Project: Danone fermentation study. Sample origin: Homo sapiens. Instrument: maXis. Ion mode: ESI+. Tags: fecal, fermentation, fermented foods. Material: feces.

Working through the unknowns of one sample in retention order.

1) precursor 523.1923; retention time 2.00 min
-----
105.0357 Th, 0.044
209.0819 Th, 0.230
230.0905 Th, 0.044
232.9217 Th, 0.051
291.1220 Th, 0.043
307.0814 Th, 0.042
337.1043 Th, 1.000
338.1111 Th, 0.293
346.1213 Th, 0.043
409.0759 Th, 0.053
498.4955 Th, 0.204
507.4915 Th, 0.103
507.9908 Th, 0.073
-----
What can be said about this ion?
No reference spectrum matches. Ranked ion formulas (unconfirmed): C24H31N2O11+ (score 0.10, explains 65%).

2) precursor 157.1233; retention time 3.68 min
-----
81.0726 Th, 0.051
83.0488 Th, 0.052 "C5H7O+ loss of C4H10O"
93.0701 Th, 0.100 "C7H9+ loss of C2H8O2"
94.0688 Th, 0.036
95.0836 Th, 0.111
97.1016 Th, 0.080 "C7H13+ loss of C2H4O2"
99.0783 Th, 0.028
112.0771 Th, 0.033
121.0989 Th, 0.039
122.1112 Th, 0.046
139.1114 Th, 0.274 "C9H15O+ loss of H2O"
140.1160 Th, 0.046
157.1216 Th, 1.000 "C9H17O2+ precursor"
-----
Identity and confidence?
Ion C9H17O2+, likely [M+H]+ of C9H16O2; structure open. Likely class: Lactones. This scan alone may not settle the call. Confidence 0.88.
Chance of each structure for C9H16O2 [M+H]+: Delta-nonalactone, CCCCC1CCCC(=O)O1 (0.20) | -Nonanolactone, CCCCCC1CCC(=O)O1 (0.06) | 3-Methyl-4-octanolide, CCCCC1OC(=O)CC1C (0.05) | something else (0.69)

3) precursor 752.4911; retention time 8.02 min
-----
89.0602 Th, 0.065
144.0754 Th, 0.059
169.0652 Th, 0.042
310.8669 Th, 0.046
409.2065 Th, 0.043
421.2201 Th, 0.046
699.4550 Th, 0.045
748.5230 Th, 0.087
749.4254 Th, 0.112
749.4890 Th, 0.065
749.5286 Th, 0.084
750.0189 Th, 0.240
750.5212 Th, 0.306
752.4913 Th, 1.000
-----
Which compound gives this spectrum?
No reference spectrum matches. No confident formula. Fragments with one fitting formula: 89.0602 C4H9O2+. Possible markers: 89.0602 (polyethylene glycol unit).

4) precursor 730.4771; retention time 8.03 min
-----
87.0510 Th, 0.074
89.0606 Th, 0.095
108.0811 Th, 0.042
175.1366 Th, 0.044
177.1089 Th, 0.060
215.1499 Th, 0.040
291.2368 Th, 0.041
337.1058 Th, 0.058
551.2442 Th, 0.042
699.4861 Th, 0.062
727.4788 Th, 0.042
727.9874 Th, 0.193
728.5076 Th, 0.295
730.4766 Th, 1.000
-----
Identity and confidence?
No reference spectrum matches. No confident formula. Fragments with one fitting formula: 108.0811 C7H10N+, 89.0606 C4H9O2+. Possible markers: 89.0606 (polyethylene glycol unit).

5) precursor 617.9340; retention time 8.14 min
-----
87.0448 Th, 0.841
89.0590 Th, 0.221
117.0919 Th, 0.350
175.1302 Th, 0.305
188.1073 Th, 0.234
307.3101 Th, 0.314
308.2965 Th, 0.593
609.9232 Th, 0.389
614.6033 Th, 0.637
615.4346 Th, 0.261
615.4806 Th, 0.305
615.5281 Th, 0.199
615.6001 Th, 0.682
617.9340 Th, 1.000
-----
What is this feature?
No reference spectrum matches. No confident formula. Fragments with one fitting formula: 117.0919 C6H13O2+, 89.0590 C4H9O2+, 87.0448 C4H7O2+. Possible markers: 89.0590 (polyethylene glycol unit).
